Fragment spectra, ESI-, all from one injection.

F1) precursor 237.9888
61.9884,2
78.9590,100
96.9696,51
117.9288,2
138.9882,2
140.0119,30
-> Likely inorganic or metal-containing ion. It comes off at 8.2 min. Energy setting: 77.

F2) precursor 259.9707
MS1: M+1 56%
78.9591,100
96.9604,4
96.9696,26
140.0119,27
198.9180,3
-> Likely inorganic or metal-containing ion. It comes off at 8.2 min. Energy setting: 77.

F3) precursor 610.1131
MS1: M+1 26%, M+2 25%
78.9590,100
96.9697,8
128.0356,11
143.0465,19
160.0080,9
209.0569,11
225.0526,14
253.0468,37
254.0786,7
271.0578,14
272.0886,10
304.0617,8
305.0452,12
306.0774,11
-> Small ions: 143.0465 C5H7N2O3-, 128.0356 C5H6NO3-. No confident formula. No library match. It comes off at 8.3 min. Energy setting: 77.

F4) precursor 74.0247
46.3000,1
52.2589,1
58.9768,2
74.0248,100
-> Tentative composition C2H4NO2-. A better scan would help confirm this. It comes off at 8.3 min. Energy setting: 77.

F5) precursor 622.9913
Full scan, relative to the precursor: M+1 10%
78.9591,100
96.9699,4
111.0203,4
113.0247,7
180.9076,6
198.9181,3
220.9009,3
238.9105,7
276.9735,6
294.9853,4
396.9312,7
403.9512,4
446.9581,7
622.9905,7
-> Likely inorganic or metal-containing ion. It comes off at 8.3 min. Energy setting: 77.

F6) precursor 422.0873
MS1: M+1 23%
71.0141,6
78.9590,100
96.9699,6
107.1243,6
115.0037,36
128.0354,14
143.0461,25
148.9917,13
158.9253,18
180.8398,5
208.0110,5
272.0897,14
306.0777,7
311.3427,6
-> Small ions: 143.0461 C5H7N2O3-, 128.0354 C5H6NO3-, 115.0037 C4H3O4-, 71.0141 C3H3O2-. No confident formula. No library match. It comes off at 8.4 min. Energy setting: 77.

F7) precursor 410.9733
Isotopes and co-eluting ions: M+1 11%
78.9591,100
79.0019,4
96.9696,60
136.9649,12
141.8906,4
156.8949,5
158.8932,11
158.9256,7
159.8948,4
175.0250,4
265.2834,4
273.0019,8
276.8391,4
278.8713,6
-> Likely inorganic or metal-containing ion. It comes off at 8.4 min. Energy setting: 77.

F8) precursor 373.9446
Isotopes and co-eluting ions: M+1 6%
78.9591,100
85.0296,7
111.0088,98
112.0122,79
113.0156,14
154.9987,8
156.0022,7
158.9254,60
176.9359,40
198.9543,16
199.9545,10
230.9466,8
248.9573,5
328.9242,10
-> Precursor loses CH3NO to 328.9242. Small ions: 111.0088 C5H3O3-, 85.0296 C4H5O2-. No confident formula. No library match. It comes off at 8.5 min. Energy setting: 77.

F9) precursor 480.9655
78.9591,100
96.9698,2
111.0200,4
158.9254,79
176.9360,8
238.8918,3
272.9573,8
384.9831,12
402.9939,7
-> Ion C9H13N3O14P3-, likely [M-H]- of C9H14N3O14P3; structure open. What was isolated is the M+1 isotope of that ion. The spectrum may be mixed. It comes off at 8.5 min. Energy setting: 77.

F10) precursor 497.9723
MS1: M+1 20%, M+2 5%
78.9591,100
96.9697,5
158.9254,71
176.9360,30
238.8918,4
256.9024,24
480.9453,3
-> Ion C9H15N3O15P3-, likely [M-H]- of C9H16N3O15P3; structure open. Some main peaks are unassigned, so the spectrum may be mixed. It comes off at 8.5 min. Energy setting: 77.

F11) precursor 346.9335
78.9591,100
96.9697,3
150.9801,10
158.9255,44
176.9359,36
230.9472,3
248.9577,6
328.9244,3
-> Likely inorganic or metal-containing ion. It comes off at 8.5 min. Energy setting: 77.

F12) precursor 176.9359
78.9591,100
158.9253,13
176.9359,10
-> Likely inorganic or metal-containing ion. It comes off at 8.5 min. Energy setting: 77.

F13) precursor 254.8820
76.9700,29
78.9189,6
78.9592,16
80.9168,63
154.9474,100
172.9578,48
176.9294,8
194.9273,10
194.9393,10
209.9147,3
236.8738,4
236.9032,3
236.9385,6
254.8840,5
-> Likely inorganic or metal-containing ion. The spectrum may be mixed. It comes off at 9.7 min. Energy setting: 77.

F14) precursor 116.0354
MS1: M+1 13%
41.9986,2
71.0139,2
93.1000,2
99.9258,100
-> Tentative composition C4H6NO3-. Some main peaks are unassigned, so the spectrum may be mixed. It comes off at 10.5 min. Energy setting: 77.

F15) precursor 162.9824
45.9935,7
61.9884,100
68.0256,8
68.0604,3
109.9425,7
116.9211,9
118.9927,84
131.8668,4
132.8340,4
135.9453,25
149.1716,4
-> Tentative composition C3F5O2-. A better scan would help confirm this. Some main peaks are unassigned, so the spectrum may be mixed. The spectrum may be mixed. It comes off at 10.5 min. Energy setting: 77.

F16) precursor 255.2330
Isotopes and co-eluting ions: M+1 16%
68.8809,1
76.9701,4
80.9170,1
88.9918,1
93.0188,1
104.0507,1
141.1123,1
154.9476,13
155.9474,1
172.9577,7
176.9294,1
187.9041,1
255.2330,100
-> Ion formula C16H31O2-; adduct and structure open. It comes off at 10.7 min. Energy setting: 77.

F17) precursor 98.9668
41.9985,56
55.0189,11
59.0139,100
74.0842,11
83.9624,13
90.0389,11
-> No confident formula. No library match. It comes off at 10.9 min. Energy setting: 77.

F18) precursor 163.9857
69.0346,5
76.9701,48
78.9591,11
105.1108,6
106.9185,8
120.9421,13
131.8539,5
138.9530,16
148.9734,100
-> Likely inorganic or metal-containing ion. It comes off at 10.9 min. Energy setting: 77.

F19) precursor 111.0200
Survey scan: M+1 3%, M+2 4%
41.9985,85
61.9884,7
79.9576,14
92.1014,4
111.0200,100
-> [M-H]- of C4H4N2O2; best candidate, uncertain: Uracil, O=c1cc[nH]c(=O)[nH]1. It comes off at 11.7 min. Energy setting: 77.
Assigned peaks: 111.0200: precursor; 41.9985: CNO- (loss of C3H3NO)
Candidates for C4H4N2O2 [M-H]-, with the chance of each: Uracil, O=c1cc[nH]c(=O)[nH]1, p=0.52; 5-methylideneimidazolidine-2,4-dione, C=C1NC(=O)NC1=O, p=0.05; 2-methylideneimidazolidine-4,5-dione, C=C1NC(=O)C(=O)N1, p=0.03; not listed, p=0.40

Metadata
Organism: Mus musculus
MS platform: Thermo orbitrap exploris 240
Genotype: control (empty vector)
Time: 24 h
Material: differentiated brown adipocytes
Treatment: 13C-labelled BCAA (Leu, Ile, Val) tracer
Sample: Cell; chromatography: HILIC; ACQUITY UPLC BEH Amide (100 × 2.1mm, 1.7um)
Title: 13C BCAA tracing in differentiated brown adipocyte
